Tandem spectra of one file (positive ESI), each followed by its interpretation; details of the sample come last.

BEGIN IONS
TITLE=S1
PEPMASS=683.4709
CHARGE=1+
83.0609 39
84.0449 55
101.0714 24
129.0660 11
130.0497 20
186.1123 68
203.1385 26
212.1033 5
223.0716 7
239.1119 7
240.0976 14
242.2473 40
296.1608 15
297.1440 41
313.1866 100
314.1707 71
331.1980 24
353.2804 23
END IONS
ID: Best ion formula, uncertain: C34H63N6O8+. Estimated probability 0.61. RT 6.5 min.
Fragment ions: 83.0609: C4H7N2+ | 84.0449: C4H6NO+ | 101.0714: C4H9N2O+ | 129.0660: C5H9N2O2+ | 130.0497: C5H8NO3+ | 186.1123: C9H16NO3+ | 203.1385: C9H19N2O3+ | 212.1033: C9H14N3O3+ | 223.0716: C10H11N2O4+ | 239.1119: C9H19O7+ | 240.0976: C10H14N3O4+ | 242.2473: C15H32NO+ | 296.1608: C14H22N3O4+ | 297.1440: C14H21N2O5+ | 314.1707: C14H24N3O5+ | 331.1980: C14H27N4O5+ | 353.2804: C20H37N2O3+

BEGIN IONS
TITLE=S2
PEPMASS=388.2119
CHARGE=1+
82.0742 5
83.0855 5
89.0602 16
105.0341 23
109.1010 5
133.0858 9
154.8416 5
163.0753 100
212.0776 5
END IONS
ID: Best ion formula, uncertain: C22H30NO5+. Estimated probability 0.90. RT 6.7 min.
Fragment ions: 83.0855: C6H11+ | 105.0341: C7H5O+ | 109.1010: C8H13+ | 163.0753: C10H11O2+

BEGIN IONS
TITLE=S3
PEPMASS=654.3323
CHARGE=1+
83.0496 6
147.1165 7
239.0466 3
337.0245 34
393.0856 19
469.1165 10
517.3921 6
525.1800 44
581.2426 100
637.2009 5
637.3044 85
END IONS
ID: Tentatively CC(C)(C)c1ccc(OP2(=O)OCC3(CO2)COP(=O)(Oc2ccc(C(C)(C)C)cc2C(C)(C)C)OC3)c(C(C)(C)C)c1 (C33H50O8P2, [M+NH4]+). Class: Organic phosphoric acids and derivatives. Estimated probability 0.66. RT 7.1 min.
Fragment ions: 83.0496: C5H7O+ | 147.1165: C11H15+ | 337.0245: C11H15O8P2+ | 393.0856: C15H23O8P2+ | 469.1165: C21H27O8P2+ | 525.1800: C25H35O8P2+ | 581.2426: C29H43O8P2+ | 637.3044: C33H51O8P2+
Chance of each structure for C33H50O8P2 [M+NH4]+: CC(C)(C)c1ccc(OP2(=O)OCC3(CO2)COP(=O)(Oc2ccc(C(C)(C)C)cc2C(C)(C)C)OC3)c(C(C)(C)C)c1: 0.66 | other: 0.34

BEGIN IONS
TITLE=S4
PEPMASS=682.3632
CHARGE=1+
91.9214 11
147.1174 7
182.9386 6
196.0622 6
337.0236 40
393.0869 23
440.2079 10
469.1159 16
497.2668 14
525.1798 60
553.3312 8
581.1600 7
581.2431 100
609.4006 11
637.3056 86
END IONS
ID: Precursor loses C2H7N to 637.3056. Low-mass fragments fit 147.1174 C11H15+. No confident formula. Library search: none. RT 7.1 min.

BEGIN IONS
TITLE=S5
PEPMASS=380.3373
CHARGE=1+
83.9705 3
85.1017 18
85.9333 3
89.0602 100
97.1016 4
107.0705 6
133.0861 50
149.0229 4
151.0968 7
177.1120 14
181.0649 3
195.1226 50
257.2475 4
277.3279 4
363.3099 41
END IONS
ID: Likely 3,6,9,12-Tetraoxatetracosan-1-ol, CCCCCCCCCCCCOCCOCCOCCOCCO or a close isomer (C20H42O5, [M+NH4]+). Class: Organooxygen compounds. Estimated probability 0.73. RT 7.0 min.
Fragment ions: 85.1017: C6H13+ | 107.0705: C4H11O3+ | 151.0968: C6H15O4+ | 195.1226: C8H19O5+ | 363.3099: C20H43O5+
Chance of each structure for C20H42O5 [M+NH4]+: 3,6,9,12-Tetraoxatetracosan-1-ol, CCCCCCCCCCCCOCCOCCOCCOCCO: 0.73 | 2-[2-[2-[2-(3-methylundecoxy)ethoxy]ethoxy]ethoxy]ethanol, CCCCCCCCC(C)CCOCCOCCOCCOCCO: 0.06 | other: 0.21

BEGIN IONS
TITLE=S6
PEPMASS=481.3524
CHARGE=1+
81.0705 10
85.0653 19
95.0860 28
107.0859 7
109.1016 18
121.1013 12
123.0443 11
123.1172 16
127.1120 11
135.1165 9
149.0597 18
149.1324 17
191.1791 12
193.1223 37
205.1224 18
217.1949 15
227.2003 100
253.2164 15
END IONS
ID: Tentatively Baulamycin A, CCC(=O)C(C)CC(C)CC(C)CCC(O)CC(O)C(CC(C)C)C(O)c1cc(O)cc(O)c1 or a related isomer (C28H48O6, [M+H]+). Class: Fatty Acyls. Estimated probability 0.52. RT 6.4 min.
Fragment ions: 81.0705: C6H9+ | 85.0653: C5H9O+ | 95.0860: C7H11+ | 107.0859: C8H11+ | 109.1016: C8H13+ | 121.1013: C9H13+ | 123.0443: C7H7O2+ | 123.1172: C9H15+ | 127.1120: C8H15O+ | 135.1165: C10H15+ | 149.0597: C9H9O2+ | 149.1324: C11H17+ | 191.1791: C14H23+ | 193.1223: C12H17O2+ | 205.1224: C13H17O2+ | 217.1949: C16H25+ | 227.2003: C14H27O2+ | 253.2164: C16H29O2+
Chance of each structure for C28H48O6 [M+H]+: Baulamycin A, CCC(=O)C(C)CC(C)CC(C)CCC(O)CC(O)C(CC(C)C)C(O)c1cc(O)cc(O)c1: 0.40 | CCC(=O)C(C)CC(C)CC(C)CCC(O)CC(O)C(C(C)CC)C(O)c1cc(O)cc(O)c1: 0.08 | other: 0.52

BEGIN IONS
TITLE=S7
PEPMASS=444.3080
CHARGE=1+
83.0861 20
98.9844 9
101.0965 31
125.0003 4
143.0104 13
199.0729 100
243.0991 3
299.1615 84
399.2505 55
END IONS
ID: C20H47NO7P+; most likely C20H43O7P as [M+NH4]+. No structure assigned. Estimated probability 0.85. RT 6.7 min.
Fragment ions: 83.0861: C6H11+ | 98.9844: H4O4P+ | 101.0965: C6H13O+ | 143.0104: C2H8O5P+ | 199.0729: C6H16O5P+ | 299.1615: C12H28O6P+ | 399.2505: C18H40O7P+
Chance of each structure for C20H43O7P [M+NH4]+: CCCCCCOCCOP(=O)(OCCOCCCC)OCCOCCCC (in silico): 0.10 | other: 0.90

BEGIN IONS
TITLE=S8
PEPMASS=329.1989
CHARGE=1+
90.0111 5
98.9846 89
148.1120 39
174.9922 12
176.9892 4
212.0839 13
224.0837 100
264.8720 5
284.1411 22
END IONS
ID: Precursor loses C2H7N to 284.1411. Low-mass fragments fit 148.1120 C10H14N+. No confident formula. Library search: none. RT 6.6 min.

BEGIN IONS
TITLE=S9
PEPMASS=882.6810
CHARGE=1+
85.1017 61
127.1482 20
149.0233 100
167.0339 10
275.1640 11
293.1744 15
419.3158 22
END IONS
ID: Low-mass fragments fit 127.1482 C9H19+, 85.1017 C6H13+. No confident formula. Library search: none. RT 6.4 min.

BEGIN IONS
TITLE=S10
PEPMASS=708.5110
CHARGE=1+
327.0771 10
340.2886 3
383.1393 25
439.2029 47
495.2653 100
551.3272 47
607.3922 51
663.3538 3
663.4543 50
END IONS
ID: Precursor loses C2H7N to 663.4543. Ranked ion formulas (unconfirmed): C44H71NO4P+ (83% of fragment height). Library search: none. RT 7.0 min.

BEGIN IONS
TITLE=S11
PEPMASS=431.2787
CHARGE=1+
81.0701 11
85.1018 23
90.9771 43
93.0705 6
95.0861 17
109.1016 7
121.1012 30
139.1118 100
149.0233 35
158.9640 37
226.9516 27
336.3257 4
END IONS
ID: Low-mass fragments fit 121.1012 C9H13+, 109.1016 C8H13+, 95.0861 C7H11+, 93.0705 C7H9+, 85.1018 C6H13+, 81.0701 C6H9+. No confident formula. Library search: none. RT 7.0 min.

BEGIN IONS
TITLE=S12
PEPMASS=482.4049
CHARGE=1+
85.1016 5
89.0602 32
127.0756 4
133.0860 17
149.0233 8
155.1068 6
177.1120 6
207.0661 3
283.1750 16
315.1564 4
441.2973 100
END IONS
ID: C25H56NO7+; most likely C25H52O7 as [M+NH4]+. No structure assigned. Some main peaks are unassigned, so the spectrum may be mixed. RT 7.1 min.

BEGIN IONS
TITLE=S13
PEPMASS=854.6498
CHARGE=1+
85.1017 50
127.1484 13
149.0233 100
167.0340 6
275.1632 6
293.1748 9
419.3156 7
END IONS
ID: Tentatively Diisononyl phthalate, CC(C)CCCCCCOC(=O)c1ccccc1C(=O)OCCCCCCC(C)C or a related isomer (C26H42O4, [2M+NH4]+). Class: Benzene and substituted derivatives. This ion alone may not settle the call. Estimated probability 0.55. RT 6.4 min.
Fragment ions: 85.1017: C6H13+ | 127.1484: C9H19+ | 149.0233: C8H5O3+ | 167.0340: C8H7O4+ | 275.1632: C17H23O3+ | 293.1748: C17H25O4+ | 419.3156: C26H43O4+

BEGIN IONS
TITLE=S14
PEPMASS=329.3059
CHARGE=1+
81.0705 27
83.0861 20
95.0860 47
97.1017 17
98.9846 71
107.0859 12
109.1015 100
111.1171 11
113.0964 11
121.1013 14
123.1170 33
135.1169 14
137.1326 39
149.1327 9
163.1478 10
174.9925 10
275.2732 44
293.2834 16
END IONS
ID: Best ion formula, uncertain: C20H41O3+. Estimated probability 0.90. RT 6.8 min.
Fragment ions: 81.0705: C6H9+ | 83.0861: C6H11+ | 95.0860: C7H11+ | 97.1017: C7H13+ | 107.0859: C8H11+ | 109.1015: C8H13+ | 111.1171: C8H15+ | 113.0964: C7H13O+ | 121.1013: C9H13+ | 123.1170: C9H15+ | 135.1169: C10H15+ | 137.1326: C10H17+ | 149.1327: C11H17+ | 163.1478: C12H19+ | 275.2732: C20H35+ | 293.2834: C20H37O+

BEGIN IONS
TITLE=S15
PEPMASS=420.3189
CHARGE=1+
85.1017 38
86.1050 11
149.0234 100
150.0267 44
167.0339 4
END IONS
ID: C26H43O4+; most likely C26H42O4 as [M+H]+. No structure assigned. Class: Benzene and substituted derivatives. The selected precursor is its M+1 isotope peak. Estimated probability 0.86. RT 6.7 min.

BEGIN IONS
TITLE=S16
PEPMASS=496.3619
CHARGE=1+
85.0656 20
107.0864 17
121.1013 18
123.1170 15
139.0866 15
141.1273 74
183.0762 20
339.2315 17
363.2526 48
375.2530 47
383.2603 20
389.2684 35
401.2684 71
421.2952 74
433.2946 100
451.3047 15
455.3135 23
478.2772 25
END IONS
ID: C28H50NO6+; most likely C28H46O6 as [M+NH4]+. No structure assigned. Estimated probability 0.73. RT 6.8 min.
Fragment ions: 85.0656: C5H9O+ | 107.0864: C8H11+ | 121.1013: C9H13+ | 123.1170: C9H15+ | 141.1273: C9H17O+ | 363.2526: C22H35O4+ | 383.2603: C25H35O3+ | 401.2684: C25H37O4+ | 421.2952: C25H41O5+ | 433.2946: C26H41O5+ | 451.3047: C26H43O6+

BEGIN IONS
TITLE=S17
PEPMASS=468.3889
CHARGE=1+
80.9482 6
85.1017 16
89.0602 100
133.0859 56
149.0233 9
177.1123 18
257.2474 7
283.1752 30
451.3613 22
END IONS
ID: C24H54NO7+; most likely C24H50O7 as [M+NH4]+. No structure assigned. Class: Organooxygen compounds. Estimated probability 0.82. RT 7.0 min.
Fragment ions: 85.1017: C6H13+ | 257.2474: C16H33O2+ | 283.1752: C12H27O7+ | 451.3613: C24H51O7+
Chance of each structure for C24H50O7 [M+NH4]+: Hexaethylene glycol monododecyl ether, CCCCCCCCCCCCOCCOCCOCCOCCOCCOCCO: 0.38 | CCCCCCCCCCC(C)OCCOCCOCCOCCOCCOCCO (in silico): 0.05 | other: 0.57

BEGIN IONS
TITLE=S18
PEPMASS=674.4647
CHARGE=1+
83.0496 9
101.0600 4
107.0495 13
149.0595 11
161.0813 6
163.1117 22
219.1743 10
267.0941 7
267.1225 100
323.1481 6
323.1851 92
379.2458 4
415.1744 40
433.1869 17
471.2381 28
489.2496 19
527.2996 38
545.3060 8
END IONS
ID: Likely CC(C)(C)c1cc(CCC(=O)OCC(CO)(CO)COC(=O)CCc2cc(C(C)(C)C)c(O)c(C(C)(C)C)c2)cc(C(C)(C)C)c1O (C39H60O8, [M+NH4]+). Class: Benzene and substituted derivatives. Estimated probability 0.77. RT 7.1 min.
Fragment ions: 83.0496: C5H7O+ | 107.0495: C7H7O+ hydroxybenzyl | 149.0595: C9H9O2+ | 161.0813: C7H13O4+ | 163.1117: C11H15O+ | 219.1743: C15H23O+ from *Cc1cc(C(C)(C)C)c(O)c(C(C)(C)C)c1 | 267.1225: C14H19O5+ | 323.1481: C17H23O6+ | 323.1851: C18H27O5+ | 433.1869: C23H29O8+ | 489.2496: C27H37O8+
Chance of each structure for C39H60O8 [M+NH4]+: CC(C)(C)c1cc(CCC(=O)OCC(CO)(CO)COC(=O)CCc2cc(C(C)(C)C)c(O)c(C(C)(C)C)c2)cc(C(C)(C)C)c1O: 0.77 | other: 0.23

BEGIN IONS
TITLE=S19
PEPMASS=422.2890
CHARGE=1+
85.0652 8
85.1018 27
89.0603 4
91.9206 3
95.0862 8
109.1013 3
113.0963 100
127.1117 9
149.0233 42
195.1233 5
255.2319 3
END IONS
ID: Best ion formula, uncertain: C24H40NO5+. This scan alone may not settle the call. Estimated probability 0.83. RT 7.1 min.
Fragment ions: 85.0652: C5H9O+ | 85.1018: C6H13+ | 95.0862: C7H11+ | 113.0963: C7H13O+ | 127.1117: C8H15O+ | 149.0233: C8H5O3+ | 195.1233: C8H19O5+

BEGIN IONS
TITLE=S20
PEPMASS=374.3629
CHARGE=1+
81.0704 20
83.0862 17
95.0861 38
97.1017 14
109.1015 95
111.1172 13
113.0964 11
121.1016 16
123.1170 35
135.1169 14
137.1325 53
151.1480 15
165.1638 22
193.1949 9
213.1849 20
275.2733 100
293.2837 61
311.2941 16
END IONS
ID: C22H48NO3+; most likely C22H44O3 as [M+NH4]+. No structure assigned. Estimated probability 0.71. RT 6.8 min.
Fragment ions: 81.0704: C6H9+ | 83.0862: C6H11+ | 95.0861: C7H11+ | 97.1017: C7H13+ | 109.1015: C8H13+ | 111.1172: C8H15+ | 113.0964: C7H13O+ | 121.1016: C9H13+ | 123.1170: C9H15+ | 135.1169: C10H15+ | 137.1325: C10H17+ | 151.1480: C11H19+ | 165.1638: C12H21+ | 193.1949: C14H25+ | 275.2733: C20H35+ | 293.2837: C20H37O+ | 311.2941: C20H39O2+

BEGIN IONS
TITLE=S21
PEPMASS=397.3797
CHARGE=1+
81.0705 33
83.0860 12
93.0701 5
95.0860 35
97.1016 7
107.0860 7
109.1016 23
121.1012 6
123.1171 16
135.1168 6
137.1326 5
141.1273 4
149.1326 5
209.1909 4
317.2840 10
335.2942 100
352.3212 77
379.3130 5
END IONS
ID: Precursor loses C2H7N to 352.3212. Low-mass fragments fit 137.1326 C10H17+, 135.1168 C10H15+, 123.1171 C9H15+, 121.1012 C9H13+, 109.1016 C8H13+, 107.0860 C8H11+, 97.1016 C7H13+, 95.0860 C7H11+, 93.0701 C7H9+, 83.0860 C6H11+, 81.0705 C6H9+. Ranked ion formulas (unconfirmed): C24H49N2O2+ (76% of fragment height). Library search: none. RT 7.1 min.

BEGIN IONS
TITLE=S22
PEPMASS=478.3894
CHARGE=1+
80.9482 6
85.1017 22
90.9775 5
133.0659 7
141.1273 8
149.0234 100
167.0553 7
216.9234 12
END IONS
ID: C29H52NO4+; most likely C29H48O4 as [M+NH4]+. No structure assigned. This scan alone may not settle the call. Estimated probability 0.80. RT 6.9 min.
Fragment ions: 85.1017: C6H13+ | 133.0659: C9H9O+ | 141.1273: C9H17O+ | 149.0234: C8H5O3+

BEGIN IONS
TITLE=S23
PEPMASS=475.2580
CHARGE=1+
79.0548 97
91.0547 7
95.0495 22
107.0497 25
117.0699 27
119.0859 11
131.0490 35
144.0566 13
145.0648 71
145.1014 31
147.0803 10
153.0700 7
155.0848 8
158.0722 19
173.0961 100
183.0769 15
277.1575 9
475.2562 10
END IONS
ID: Low-mass fragments fit 145.1014 C11H13+, 119.0859 C9H11+, 117.0699 C9H9+, 107.0497 C7H7O+, 95.0495 C6H7O+, 91.0547 C7H7+, 79.0548 C6H7+. Ranked ion formulas (unconfirmed): C29H35N2O4+ (91% of fragment height). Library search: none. RT 6.8 min.

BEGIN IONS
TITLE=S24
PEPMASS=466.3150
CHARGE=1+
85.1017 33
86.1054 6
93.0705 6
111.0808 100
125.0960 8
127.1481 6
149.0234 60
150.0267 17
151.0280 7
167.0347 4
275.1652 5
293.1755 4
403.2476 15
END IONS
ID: C26H44NO6+; most likely C26H40O6 as [M+NH4]+. No structure assigned. Estimated probability 0.70. RT 6.9 min.
Fragment ions: 85.1017: C6H13+ | 93.0705: C7H9+ | 111.0808: C7H11O+ | 125.0960: C8H13O+ | 127.1481: C9H19+ | 149.0234: C8H5O3+ | 167.0347: C8H7O4+ | 275.1652: C17H23O3+ | 403.2476: C24H35O5+

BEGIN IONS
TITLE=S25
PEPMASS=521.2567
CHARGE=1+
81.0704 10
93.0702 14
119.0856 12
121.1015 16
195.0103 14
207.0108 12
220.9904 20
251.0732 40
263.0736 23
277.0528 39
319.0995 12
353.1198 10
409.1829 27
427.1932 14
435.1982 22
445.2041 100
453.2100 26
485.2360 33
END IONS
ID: Precursor loses 2 H2O to 485.2360. Ranked ion formulas (unconfirmed): C28H41O7S+ (96% of fragment height). The first would be C28H40O7S as [M+H]+. If C28H41O7S+: fragments: 485.2360 C28H37O5S+, 453.2100 C27H33O4S+, 445.2041 C25H33O5S+, 435.1982 C27H31O3S+, 427.1932 C25H31O4S+, 409.1829 C25H29O3S+, 319.0995 C17H19O4S+, 277.0528 C14H13O4S+, 263.0736 C14H15O3S+, 251.0732 C13H15O3S+, 207.0108 C10H7O3S+, 195.0103 C9H7O3S+, 121.1015 C9H13+, 119.0856 C9H11+, 93.0702 C7H9+, 81.0704 C6H9+. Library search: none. RT 6.4 min.

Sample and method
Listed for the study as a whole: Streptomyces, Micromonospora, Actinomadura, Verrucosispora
Mass spectrometer: Q Exactive
Method: Q Exactive, C18, positive mode
Extract: ethyl acetate
Material: bacterial culture crude extract
Time: 7 days
Medium: medium A1
Strain: PTE-059
Study: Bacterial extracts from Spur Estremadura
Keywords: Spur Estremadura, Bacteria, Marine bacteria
